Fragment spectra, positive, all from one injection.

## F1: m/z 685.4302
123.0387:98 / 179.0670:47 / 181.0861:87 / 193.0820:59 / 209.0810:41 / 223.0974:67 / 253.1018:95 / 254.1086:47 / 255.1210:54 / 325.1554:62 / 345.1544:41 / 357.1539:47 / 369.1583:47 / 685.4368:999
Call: Ion formula probably C42H63NaO4P+. Another ion of the same compound would help confirm this. tR 12.8 min.

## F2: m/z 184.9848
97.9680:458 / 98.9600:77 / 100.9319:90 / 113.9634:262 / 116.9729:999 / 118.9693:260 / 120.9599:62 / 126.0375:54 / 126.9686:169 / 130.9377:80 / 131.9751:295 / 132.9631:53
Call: Likely inorganic or metal-containing ion. Confidence 0.80. tR 13.4 min.

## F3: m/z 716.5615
97.1024:183 / 197.0760:160 / 237.1069:153 / 252.2629:112 / 253.1400:113 (C14H21O4+) / 264.2669:999 (C18H34N+) / 272.2542:121 / 282.2730:220 / 395.1847:130 / 506.4863:206 (C33H64NO2+) / 518.4886:234 (C34H64NO2+) / 519.4912:160 (C38H63+) / 536.4973:139 (C34H66NO3+) / 537.4832:102 (C34H65O4+)
Call: C40H78NO9+; most likely C40H77NO9 as [M+H]+. No structure assigned. Class: Sphingolipids. Confidence 0.76. tR 10.6 min.

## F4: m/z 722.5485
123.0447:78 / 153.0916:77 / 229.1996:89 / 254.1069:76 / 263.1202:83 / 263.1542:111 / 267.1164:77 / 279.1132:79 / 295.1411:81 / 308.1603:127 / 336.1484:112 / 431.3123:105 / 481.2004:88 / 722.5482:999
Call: Composition C40H77NNaO8+; not identified further. Another ion of the same compound would help confirm this. tR 10.8 min.

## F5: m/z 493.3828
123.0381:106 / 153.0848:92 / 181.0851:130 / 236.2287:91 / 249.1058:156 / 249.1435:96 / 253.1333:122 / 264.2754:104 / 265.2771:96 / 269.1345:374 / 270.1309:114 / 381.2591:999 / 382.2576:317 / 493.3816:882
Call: Tentative formulas, best first: C25H53N2O7+ (score 0.17, explains 66%). tR 11.3 min.

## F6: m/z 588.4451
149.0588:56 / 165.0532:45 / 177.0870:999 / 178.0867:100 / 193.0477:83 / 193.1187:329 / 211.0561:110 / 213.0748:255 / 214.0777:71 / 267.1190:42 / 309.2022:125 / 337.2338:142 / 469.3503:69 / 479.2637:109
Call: Ion formula probably C32H62NO8+. Another ion of the same compound would help confirm this. Much of the strong signal is not assigned to this ion. tR 10.1 min.

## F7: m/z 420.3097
80.0504:33 / 95.0861:30 / 108.0446:164 (C6H6NO+) / 109.0995:23 / 110.0607:63 (C6H8NO+) / 136.0400:999 (C7H6NO2+) / 137.0419:76 / 138.0549:49 (C7H8NO2+) / 154.0505:68 (C7H8NO3+) / 164.0328:33 / 276.1572:22 / 402.3047:66 / 403.3007:25 / 420.3082:167 (precursor)
Call: [M+H]+ of C25H41NO4; probably 2-hydroxy-5-(octadecanoylamino)benzoic acid, CCCCCCCCCCCCCCCCCC(=O)Nc1ccc(O)c(C(=O)O)c1 or a near isomer. Class: Benzene and substituted derivatives. Confidence 0.76. tR 9.3 min.
Candidates for C25H41NO4 [M+H]+, with the chance of each: 2-hydroxy-5-(octadecanoylamino)benzoic acid, CCCCCCCCCCCCCCCCCC(=O)Nc1ccc(O)c(C(=O)O)c1 (0.76); not listed (0.24)

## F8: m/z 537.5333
132.0991:50 / 165.0891:65 (C10H13O2+) / 177.0876:52 / 181.0808:48 / 194.0873:62 / 197.0814:70 / 235.1259:62 / 237.1089:54 / 281.2968:120 / 282.2782:999 (C18H36NO+) / 283.2825:128 / 293.1340:50 / 295.1125:50 / 299.3045:249 (C18H39N2O+)
Call: Ion formula probably C34H69N2O2+. This spectrum alone may not be enough to confirm it. Confidence 0.73. tR 10.5 min.
Candidates for C34H68N2O2 [M+H]+, with the chance of each: N-[2-(hexadecanoylamino)ethyl]hexadecanamide, CCCCCCCCCCCCCCCC(=O)NCCNC(=O)CCCCCCCCCCCCCCC (0.42); not listed (0.58)

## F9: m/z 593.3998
167.0698:117 (C9H11O3+) / 185.0812:132 (C9H13O4+) / 193.0471:121 / 193.0842:76 / 211.0555:272 (C8H12NaO5+) / 213.0740:376 / 214.0703:77 / 419.2282:92 / 421.2504:198 (C22H38NaO6+) / 479.2669:151 / 481.2769:279 (C24H42NaO8+) / 533.3853:141 (C32H53O6+) / 591.3863:694 / 593.4005:999 (precursor)
Call: Ion formula probably C32H58NaO8+. This scan alone may not settle the call. Confidence 0.89. tR 10.0 min.

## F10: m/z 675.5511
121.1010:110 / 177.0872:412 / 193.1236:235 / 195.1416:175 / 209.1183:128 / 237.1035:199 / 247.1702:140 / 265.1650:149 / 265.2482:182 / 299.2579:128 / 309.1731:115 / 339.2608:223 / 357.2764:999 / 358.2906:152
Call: By mass alone: 121.1010 C9H13+. tR 10.6 min.

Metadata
Acquired on: maXis
Study design: Fecal sample LC-MS/MS data from patients with varying inflammatory bowel disease severity.
Run details: run type: blank
Data set: IBD Severity
